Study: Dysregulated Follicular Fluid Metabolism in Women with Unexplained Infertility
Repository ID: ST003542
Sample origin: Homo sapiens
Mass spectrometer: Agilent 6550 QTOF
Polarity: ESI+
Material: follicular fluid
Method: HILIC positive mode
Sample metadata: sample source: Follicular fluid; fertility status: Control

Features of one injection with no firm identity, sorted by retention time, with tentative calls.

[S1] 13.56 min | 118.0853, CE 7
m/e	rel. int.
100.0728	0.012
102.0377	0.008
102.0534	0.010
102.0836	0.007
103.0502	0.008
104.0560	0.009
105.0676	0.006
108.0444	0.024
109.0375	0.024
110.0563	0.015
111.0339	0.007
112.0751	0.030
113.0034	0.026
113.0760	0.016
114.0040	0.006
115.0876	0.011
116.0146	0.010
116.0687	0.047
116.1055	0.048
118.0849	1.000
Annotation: Ion formula C5H12NO2+; adduct and structure open.

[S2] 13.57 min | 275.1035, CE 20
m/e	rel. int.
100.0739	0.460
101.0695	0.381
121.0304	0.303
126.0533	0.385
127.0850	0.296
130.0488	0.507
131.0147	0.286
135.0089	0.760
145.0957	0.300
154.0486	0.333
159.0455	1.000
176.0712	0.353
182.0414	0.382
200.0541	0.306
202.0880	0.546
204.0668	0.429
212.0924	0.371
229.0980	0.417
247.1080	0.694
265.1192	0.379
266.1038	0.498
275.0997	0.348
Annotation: Mass differences fit CO to 247.1080, CH2O2 to 229.0980. Low-mass fragments fit 145.0957 C6H13N2O2+, 130.0488 C5H8NO3+, 101.0695 C4H9N2O+.

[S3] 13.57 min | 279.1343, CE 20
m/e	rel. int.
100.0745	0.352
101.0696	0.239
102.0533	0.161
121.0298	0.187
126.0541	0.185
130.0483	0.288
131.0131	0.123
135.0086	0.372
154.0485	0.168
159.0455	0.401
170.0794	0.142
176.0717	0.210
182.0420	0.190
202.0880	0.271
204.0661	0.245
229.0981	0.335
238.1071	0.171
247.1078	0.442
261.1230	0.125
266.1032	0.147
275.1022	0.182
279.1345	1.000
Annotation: Mass differences fit H2O to 261.1230, CH4O to 247.1078. Low-mass fragments fit 130.0483 C5H8NO3+, 126.0541 C6H8NO2+, 102.0533 C4H8NO2+, 101.0696 C4H9N2O+.

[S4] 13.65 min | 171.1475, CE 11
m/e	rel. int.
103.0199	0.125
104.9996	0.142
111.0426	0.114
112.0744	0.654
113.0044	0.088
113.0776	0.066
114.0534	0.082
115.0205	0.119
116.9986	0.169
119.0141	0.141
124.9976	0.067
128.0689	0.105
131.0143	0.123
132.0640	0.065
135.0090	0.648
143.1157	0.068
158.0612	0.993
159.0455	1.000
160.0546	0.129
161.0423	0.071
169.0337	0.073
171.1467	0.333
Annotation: Mass differences fit C3H9N to 112.0744.

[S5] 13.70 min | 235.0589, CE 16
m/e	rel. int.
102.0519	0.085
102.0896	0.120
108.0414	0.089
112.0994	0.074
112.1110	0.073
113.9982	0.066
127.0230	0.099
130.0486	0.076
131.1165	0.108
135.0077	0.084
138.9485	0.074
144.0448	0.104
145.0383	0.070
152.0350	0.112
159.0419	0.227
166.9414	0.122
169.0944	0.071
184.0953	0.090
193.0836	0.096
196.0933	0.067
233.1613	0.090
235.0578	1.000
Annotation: Low-mass fragments fit 130.0486 C5H8NO3+.

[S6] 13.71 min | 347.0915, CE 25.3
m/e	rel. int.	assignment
100.0198	0.038	C4H6NS+
112.0981	0.256
113.1055	0.052	C6H13N2+
130.0486	0.037	C5H8NO3+
135.0091	0.041	C4H7O3S+
136.9287	0.087
141.1034	0.047
143.0801	0.042	C6H11N2O2+
159.0463	0.042	C7H11O2S+
164.0341	0.051
192.0533	0.054
196.0613	0.147	C6H14NO4S+
202.0856	0.042
221.0924	0.258	C8H17N2O3S+
238.1066	0.039
239.1029	0.270	C8H19N2O4S+
240.1055	0.051
265.1170	0.110
266.1022	0.061	C10H20NO5S+ (loss of H3NO2S)
279.1349	0.068
330.1422	0.038
347.0915	1.000	C10H23N2O7S2+ precursor
Annotation: Likely formula C10H22N2O7S2 ([M+H]+, ion C10H23N2O7S2+). Estimated probability 0.81.
Ranked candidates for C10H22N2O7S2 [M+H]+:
O=S(=O)(O)CCOCCN1CCN(CCS(=O)(=O)O)CC1 (in silico), p=0.12
none of these, p=0.88

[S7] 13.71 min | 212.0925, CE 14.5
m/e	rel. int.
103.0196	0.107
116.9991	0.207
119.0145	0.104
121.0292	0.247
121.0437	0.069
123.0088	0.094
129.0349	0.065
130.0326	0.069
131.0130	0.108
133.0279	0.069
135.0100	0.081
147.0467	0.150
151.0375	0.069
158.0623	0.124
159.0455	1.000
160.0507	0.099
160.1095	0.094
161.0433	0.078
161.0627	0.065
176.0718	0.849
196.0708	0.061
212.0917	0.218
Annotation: Mass differences fit 2 H2O to 176.0718, C3H9NO2 to 121.0292. Formula candidates: C7H18NO4S+ 0.60. The first would be C7H17NO4S as [M+H]+. Assuming C7H18NO4S+: assigned ions: 176.0718 C7H14NO2S+, 159.0455 C7H11O2S+, 158.0623 C7H12NOS+, 147.0467 C6H11O2S+, 135.0100 C4H7O3S+, 129.0349 C6H9OS+, 119.0145 C4H7O2S+, 116.9991 C4H5O2S+, 103.0196 C4H7OS+.

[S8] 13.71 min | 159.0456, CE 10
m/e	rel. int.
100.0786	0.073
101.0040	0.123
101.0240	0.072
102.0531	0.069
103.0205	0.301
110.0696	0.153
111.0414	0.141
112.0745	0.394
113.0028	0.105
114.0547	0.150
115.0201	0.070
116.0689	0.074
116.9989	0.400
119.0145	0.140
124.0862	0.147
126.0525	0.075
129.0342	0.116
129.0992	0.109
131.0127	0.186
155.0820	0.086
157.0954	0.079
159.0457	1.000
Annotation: Mass differences fit CH2O to 129.0342, C3H6 to 116.9989, C2H6O to 113.0028, CH4S to 111.0414. Low-mass fragments fit 110.0696 C5H8N3+. Possible markers: 110.0696 (histidine immonium).

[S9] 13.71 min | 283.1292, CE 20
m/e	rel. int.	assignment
100.0743	0.204	C5H10NO+
101.0696	0.131	C4H9N2O+
102.0531	0.286
104.0513	0.192	C4H10NS+
120.0792	0.493	C8H10N+
121.0297	0.156
130.0489	0.348	C5H8NO3+
132.0635	0.410	C5H10NO3+
135.0085	0.211
136.9297	0.141
150.0568	0.167	C5H12NO2S+
159.0459	0.241	C7H11O2S+
160.0587	0.329	C6H10NO4+
176.0716	0.231	C7H14NO2S+
202.0872	0.151	C9H16NO2S+ (loss of CH7NO3)
204.0663	0.134	C8H14NO3S+ (loss of C2H9NO2)
212.0921	0.150	C7H18NO4S+ (loss of C3H5NO)
229.0984	0.137	C10H17N2O2S+ (loss of 3 H2O)
247.1078	0.215	C10H19N2O3S+ (loss of 2 H2O)
248.1089	0.123
266.1040	0.169	C10H20NO5S+ (loss of NH3)
279.1337	1.000
Annotation: Best ion formula, uncertain: C10H23N2O5S+. A better scan would help confirm this. Estimated probability 0.86.

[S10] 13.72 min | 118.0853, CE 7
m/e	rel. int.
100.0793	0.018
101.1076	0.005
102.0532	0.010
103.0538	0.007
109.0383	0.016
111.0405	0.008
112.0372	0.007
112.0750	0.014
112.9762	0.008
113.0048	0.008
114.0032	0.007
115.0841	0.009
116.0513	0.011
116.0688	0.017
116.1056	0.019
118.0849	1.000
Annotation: Ion formula C5H12NO2+; adduct and structure open.

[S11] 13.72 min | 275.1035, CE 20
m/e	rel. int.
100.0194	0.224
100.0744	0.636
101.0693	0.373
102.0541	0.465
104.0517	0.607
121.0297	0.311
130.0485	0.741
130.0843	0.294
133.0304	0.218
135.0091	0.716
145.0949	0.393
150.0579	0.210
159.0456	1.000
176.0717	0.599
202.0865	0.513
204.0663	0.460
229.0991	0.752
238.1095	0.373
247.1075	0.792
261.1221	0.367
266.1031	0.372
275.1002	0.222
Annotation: Mass differences fit CO to 247.1075, CH2O2 to 229.0991. Low-mass fragments fit 130.0485 C5H8NO3+, 102.0541 C4H8NO2+, 101.0693 C4H9N2O+.

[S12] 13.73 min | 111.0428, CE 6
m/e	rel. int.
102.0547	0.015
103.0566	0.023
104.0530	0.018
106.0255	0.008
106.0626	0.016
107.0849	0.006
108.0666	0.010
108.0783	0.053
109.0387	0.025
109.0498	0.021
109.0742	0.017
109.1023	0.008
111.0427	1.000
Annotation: No annotation.

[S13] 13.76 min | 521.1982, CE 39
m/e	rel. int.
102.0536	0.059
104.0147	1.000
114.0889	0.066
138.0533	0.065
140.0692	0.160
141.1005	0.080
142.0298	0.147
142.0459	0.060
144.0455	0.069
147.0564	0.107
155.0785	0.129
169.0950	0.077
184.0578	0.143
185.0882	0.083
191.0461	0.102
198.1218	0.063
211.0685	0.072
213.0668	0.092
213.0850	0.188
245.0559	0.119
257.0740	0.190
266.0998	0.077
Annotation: Low-mass fragments fit 102.0536 C4H8NO2+.

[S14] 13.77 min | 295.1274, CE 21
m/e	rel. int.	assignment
100.0745	0.119	C5H10NO+
111.0903	0.126	C6H11N2+
112.0744	0.256	C6H10NO+
114.0528	0.115
118.0839	0.096
120.0795	1.000	C8H10N+
121.0827	0.119
129.1007	0.097	C6H13N2O+
130.0482	0.188	C5H8NO3+
131.0471	0.119	C9H7O+
132.0637	0.512	C5H10NO3+
135.0095	0.095
159.0446	0.085
160.0589	0.228	C6H10NO4+
160.1310	0.174
166.0836	0.232
176.0722	0.198
212.0919	0.093
259.1086	0.089
261.1230	0.117
267.1328	0.143	C13H19N2O4+ (loss of CO)
280.1169	0.124
Annotation: Likely formula C14H18N2O5 ([M+H]+, ion C14H19N2O5+). Likely class: Carboxylic acids and derivatives. Estimated probability 0.83.
Ranked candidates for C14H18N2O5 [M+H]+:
Glutamylphenylalanine, NC(CCC(=O)NC(Cc1ccccc1)C(=O)O)C(=O)O, p=0.25
none of these, p=0.75

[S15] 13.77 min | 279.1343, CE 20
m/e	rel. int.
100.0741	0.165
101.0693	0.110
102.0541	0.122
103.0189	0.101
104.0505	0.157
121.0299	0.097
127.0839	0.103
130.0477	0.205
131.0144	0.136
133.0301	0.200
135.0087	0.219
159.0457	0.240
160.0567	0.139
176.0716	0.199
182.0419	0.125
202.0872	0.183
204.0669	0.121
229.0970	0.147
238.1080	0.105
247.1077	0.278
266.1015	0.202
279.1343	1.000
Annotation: Mass differences fit CH4O to 247.1077. Low-mass fragments fit 102.0541 C4H8NO2+, 101.0693 C4H9N2O+.

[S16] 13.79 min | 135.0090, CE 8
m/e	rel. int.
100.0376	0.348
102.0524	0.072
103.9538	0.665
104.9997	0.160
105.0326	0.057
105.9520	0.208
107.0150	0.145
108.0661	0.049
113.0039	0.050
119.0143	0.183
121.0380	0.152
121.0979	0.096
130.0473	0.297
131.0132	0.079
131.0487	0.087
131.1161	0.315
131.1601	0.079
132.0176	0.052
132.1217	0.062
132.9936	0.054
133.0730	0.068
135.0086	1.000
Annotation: Mass differences fit CO to 107.0150, CH2O to 104.9997.

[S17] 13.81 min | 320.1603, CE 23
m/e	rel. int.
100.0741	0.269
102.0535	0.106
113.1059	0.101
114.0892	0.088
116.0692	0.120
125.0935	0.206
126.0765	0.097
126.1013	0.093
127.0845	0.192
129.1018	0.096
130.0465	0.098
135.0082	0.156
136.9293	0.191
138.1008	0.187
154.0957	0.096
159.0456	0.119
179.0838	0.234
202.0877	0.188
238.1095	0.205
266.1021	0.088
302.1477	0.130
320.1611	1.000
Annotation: Low-mass fragments fit 154.0957 C7H12N3O+, 138.1008 C7H12N3+, 129.1018 C6H13N2O+, 126.1013 C6H12N3+, 116.0692 C5H10NO2+, 113.1059 C6H13N2+, 102.0535 C4H8NO2+.

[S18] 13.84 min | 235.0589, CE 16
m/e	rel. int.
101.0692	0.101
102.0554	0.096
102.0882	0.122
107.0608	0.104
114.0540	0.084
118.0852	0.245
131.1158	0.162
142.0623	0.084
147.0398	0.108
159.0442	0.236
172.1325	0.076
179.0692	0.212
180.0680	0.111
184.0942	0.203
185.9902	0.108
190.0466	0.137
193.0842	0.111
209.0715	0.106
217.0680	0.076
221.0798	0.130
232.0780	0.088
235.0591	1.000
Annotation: Low-mass fragments fit 118.0852 C5H12NO2+, 114.0540 C5H8NO2+, 101.0692 C4H9N2O+.

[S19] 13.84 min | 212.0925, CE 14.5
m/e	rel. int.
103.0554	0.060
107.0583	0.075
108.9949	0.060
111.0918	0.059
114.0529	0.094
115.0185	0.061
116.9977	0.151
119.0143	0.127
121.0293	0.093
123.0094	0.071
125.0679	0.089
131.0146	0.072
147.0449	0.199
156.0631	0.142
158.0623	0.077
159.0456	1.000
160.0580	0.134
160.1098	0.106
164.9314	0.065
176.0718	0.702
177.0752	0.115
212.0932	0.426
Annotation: Mass differences fit 2 H2O to 176.0718. Formula candidates: C7H18NO4S+ 0.54. Assuming C7H18NO4S+: main product ions: 176.0718 C7H14NO2S+, 159.0456 C7H11O2S+, 158.0623 C7H12NOS+, 131.0146 C5H7O2S+, 123.0094 C3H7O3S+, 119.0143 C4H7O2S+, 108.9949 C2H5O3S+.

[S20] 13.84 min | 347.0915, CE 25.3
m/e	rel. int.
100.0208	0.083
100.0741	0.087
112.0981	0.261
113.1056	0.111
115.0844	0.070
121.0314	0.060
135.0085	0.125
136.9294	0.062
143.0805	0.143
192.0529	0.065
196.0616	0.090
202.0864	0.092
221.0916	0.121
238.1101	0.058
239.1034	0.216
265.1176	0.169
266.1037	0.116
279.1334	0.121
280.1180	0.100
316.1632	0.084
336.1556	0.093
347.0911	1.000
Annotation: Low-mass fragments fit 113.1056 C6H13N2+.

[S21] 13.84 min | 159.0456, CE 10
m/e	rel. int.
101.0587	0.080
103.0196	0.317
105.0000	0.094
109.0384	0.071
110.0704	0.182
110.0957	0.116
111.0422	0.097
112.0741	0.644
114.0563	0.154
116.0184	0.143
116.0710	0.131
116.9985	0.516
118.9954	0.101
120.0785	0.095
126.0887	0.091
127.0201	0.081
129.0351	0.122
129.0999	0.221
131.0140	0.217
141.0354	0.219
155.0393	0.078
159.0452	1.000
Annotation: Mass differences fit H2O to 141.0354, C2H4 to 131.0140, CH2O to 129.0351, C3H6 to 116.9985.

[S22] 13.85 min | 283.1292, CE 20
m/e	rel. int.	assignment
100.0742	0.203	C5H10NO+
101.0695	0.109	C4H9N2O+
102.0529	0.211
104.0518	0.195	C4H10NS+
120.0795	0.859	C8H10N+
130.0487	0.236	C5H8NO3+
131.0144	0.113	C5H7O2S+
132.0636	0.353	C5H10NO3+
135.0087	0.207
136.9289	0.114
145.0959	0.129	C6H13N2O2+
149.0224	0.173	C8H5O3+
159.0451	0.216	C7H11O2S+
160.0576	0.338
160.1296	0.103
166.0854	0.263	C9H12NO2+
176.0716	0.150	C7H14NO2S+
202.0869	0.187	C9H16NO2S+ (loss of CH7NO3)
247.1086	0.370	C10H19N2O3S+ (loss of 2 H2O)
266.1027	0.222	C10H20NO5S+ (loss of NH3)
279.1344	1.000
280.1354	0.169
Annotation: Likely formula C10H22N2O5S ([M+H]+, ion C10H23N2O5S+). A better scan would help confirm this. Estimated probability 0.70.
